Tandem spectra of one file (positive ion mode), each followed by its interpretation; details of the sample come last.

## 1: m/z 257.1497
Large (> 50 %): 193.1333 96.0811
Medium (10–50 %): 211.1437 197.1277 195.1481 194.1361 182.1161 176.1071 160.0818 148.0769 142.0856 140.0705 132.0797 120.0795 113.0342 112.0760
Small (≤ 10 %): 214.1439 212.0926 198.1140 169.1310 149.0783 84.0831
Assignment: Likely formula C12H20N2O4 ([M+H]+, ion C12H21N2O4+). tR 0.5 min.
Annotated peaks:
  96.0811: C6H10N+
  112.0760: C6H10NO+
  113.0342: C4H5N2O2+
  140.0705: C7H10NO2+
  142.0856: C7H12NO2+
  176.1071: C11H14NO+
  193.1333: C11H17N2O+
  197.1277: C10H17N2O2+
  198.1140: C10H16NO3+
  211.1437: C11H19N2O2+
  212.0926: C10H14NO4+
  214.1439: C11H20NO3+

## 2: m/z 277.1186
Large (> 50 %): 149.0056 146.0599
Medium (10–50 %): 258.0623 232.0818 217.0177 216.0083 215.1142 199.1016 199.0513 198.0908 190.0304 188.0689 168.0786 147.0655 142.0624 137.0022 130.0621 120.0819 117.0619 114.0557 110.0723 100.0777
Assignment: Tentative composition C14H17N2O4+. tR 1.0 min.

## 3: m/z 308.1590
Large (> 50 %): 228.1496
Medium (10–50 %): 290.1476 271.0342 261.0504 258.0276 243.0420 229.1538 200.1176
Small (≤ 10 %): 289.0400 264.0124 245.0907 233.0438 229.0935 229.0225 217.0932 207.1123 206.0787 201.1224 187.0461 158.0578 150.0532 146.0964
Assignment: Tentative formulas, best first: C15H22N3O4+ 0.22. Neutral losses: H2O to 290.1476. tR 1.3 min.

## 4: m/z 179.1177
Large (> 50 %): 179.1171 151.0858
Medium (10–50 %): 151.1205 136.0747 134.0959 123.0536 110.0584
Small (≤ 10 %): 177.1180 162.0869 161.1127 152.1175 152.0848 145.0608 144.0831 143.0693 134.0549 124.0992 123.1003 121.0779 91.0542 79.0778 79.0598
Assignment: Tentative composition C10H15N2O+. tR 1.7 min.

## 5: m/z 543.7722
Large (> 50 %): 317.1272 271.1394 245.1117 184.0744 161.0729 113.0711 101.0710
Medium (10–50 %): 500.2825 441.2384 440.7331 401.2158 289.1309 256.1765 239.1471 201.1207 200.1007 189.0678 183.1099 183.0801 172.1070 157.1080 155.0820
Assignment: By mass alone: 157.1080 C6H13N4O+, 113.0711 C5H9N2O+, 101.0710 C4H9N2O+. tR 2.5 min.

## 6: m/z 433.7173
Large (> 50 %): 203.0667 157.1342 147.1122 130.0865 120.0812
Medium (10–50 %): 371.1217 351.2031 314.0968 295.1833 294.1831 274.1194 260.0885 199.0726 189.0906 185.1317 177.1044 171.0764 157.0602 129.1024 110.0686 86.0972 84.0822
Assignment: By mass alone: 171.0764 C7H11N2O3+, 157.1342 C8H17N2O+, 157.0602 C6H9N2O3+, 147.1122 C6H15N2O2+, 120.0812 C8H10N+, 86.0972 C5H12N+. tR 2.5 min.

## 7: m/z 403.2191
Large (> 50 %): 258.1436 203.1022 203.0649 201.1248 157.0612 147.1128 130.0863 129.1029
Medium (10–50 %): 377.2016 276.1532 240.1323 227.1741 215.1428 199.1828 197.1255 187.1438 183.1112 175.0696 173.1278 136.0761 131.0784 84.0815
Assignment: By mass alone: 147.1128 C6H15N2O2+, 136.0761 C8H10NO+, 129.1029 C6H13N2O+, 84.0815 C5H10N+. tR 2.6 min.

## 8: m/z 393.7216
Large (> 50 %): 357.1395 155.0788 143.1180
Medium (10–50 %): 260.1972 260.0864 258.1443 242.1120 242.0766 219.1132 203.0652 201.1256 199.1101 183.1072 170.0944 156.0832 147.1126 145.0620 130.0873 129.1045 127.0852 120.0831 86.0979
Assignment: By mass alone: 147.1126 C6H15N2O2+, 130.0873 C6H12NO2+. tR 2.6 min.

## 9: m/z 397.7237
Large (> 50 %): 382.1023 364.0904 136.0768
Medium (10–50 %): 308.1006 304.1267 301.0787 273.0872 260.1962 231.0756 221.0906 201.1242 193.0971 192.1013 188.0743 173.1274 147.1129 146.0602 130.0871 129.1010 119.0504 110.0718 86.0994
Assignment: By mass alone: 147.1129 C6H15N2O2+, 136.0768 C8H10NO+, 130.0871 C6H12NO2+. tR 2.6 min.

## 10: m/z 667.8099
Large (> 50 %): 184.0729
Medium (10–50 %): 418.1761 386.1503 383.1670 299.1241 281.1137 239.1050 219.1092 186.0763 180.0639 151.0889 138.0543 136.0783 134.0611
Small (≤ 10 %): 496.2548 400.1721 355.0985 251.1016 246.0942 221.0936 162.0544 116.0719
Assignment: Unknown. tR 2.6 min.

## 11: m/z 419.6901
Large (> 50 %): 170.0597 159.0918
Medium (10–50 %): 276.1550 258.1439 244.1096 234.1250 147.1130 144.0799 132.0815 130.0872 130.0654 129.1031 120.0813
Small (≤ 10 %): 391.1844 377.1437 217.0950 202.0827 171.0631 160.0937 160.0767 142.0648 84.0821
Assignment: By mass alone: 159.0918 C10H11N2+, 147.1130 C6H15N2O2+, 142.0648 C10H8N+, 132.0815 C9H10N+, 130.0872 C6H12NO2+, 130.0654 C9H8N+, 129.1031 C6H13N2O+, 120.0813 C8H10N+. tR 2.7 min.

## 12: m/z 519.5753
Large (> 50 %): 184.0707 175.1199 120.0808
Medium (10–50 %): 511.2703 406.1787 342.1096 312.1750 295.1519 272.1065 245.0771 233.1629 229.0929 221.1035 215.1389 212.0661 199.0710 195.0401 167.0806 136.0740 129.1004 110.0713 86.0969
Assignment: By mass alone: 120.0808 C8H10N+, 86.0969 C5H12N+. tR 2.9 min.

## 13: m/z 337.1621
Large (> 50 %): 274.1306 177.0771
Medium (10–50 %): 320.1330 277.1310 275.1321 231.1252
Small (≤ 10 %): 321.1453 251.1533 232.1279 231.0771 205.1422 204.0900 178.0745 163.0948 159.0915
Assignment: Tentative formulas, best first: C17H22N4NaO2+ 0.09. tR 2.9 min.

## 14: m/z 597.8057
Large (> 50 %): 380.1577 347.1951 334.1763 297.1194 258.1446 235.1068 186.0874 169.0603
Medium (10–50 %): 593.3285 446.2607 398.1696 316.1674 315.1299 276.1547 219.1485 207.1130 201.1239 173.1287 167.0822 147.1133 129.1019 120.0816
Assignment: By mass alone: 169.0603 C7H9N2O3+, 120.0816 C8H10N+. tR 2.9 min.

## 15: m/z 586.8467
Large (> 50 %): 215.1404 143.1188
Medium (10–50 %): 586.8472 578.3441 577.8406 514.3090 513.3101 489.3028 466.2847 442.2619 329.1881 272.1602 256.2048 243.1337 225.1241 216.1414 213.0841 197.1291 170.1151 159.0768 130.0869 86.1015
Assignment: By mass alone: 143.1188 C7H15N2O+, 130.0869 C6H12NO2+. tR 3.0 min.

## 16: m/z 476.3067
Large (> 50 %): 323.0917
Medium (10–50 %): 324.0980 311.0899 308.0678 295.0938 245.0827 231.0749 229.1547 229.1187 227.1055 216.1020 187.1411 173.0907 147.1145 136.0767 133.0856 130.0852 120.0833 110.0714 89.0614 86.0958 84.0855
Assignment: By mass alone: 136.0767 C8H10NO+, 86.0958 C5H12N+. tR 3.1 min.

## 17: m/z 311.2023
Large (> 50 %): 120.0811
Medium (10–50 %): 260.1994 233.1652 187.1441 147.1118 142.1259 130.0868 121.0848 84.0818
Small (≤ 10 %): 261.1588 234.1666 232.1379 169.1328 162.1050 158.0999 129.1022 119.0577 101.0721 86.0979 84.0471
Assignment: By mass alone: 84.0818 C5H10N+. tR 3.1 min.

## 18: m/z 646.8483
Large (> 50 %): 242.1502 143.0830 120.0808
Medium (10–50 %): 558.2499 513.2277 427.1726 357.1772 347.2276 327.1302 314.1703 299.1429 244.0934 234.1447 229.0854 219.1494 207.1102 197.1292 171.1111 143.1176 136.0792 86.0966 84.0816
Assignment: By mass alone: 120.0808 C8H10N+, 86.0966 C5H12N+, 84.0816 C5H10N+. tR 3.2 min.

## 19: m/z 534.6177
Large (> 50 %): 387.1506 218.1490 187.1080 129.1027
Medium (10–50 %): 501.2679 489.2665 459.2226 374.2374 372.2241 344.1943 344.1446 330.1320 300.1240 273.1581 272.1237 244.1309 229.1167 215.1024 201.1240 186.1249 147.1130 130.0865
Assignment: By mass alone: 147.1130 C6H15N2O2+, 129.1027 C6H13N2O+. tR 3.2 min.

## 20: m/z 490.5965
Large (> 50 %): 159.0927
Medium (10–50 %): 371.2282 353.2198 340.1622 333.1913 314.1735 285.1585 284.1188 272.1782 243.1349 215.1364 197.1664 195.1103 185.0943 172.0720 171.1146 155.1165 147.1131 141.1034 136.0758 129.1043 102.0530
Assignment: By mass alone: 147.1131 C6H15N2O2+, 141.1034 C7H13N2O+. tR 3.2 min.

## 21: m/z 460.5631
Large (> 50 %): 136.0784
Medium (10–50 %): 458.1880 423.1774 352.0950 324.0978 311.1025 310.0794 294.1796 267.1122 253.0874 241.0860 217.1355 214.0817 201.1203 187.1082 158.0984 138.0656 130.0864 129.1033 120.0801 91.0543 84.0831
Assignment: By mass alone: 138.0656 C6H8N3O+, 129.1033 C6H13N2O+, 91.0543 C7H7+. tR 3.2 min.

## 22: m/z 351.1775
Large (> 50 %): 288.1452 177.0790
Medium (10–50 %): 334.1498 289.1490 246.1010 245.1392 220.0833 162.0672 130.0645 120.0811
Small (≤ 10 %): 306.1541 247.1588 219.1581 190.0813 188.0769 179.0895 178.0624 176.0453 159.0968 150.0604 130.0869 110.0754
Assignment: Tentative formulas, best first: C14H27N2O8+ 0.25. By mass alone: 130.0869 C6H12NO2+, 130.0645 C9H8N+, 120.0811 C8H10N+. tR 3.3 min.

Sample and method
Species: Mus musculus
Acquired on: impact
Sample: health: healthy; material: caecum tissue; extract: methanol-water (1:1); method: C18 RP-UHPLC, Bruker Maxis Impact, positive ESI
Study: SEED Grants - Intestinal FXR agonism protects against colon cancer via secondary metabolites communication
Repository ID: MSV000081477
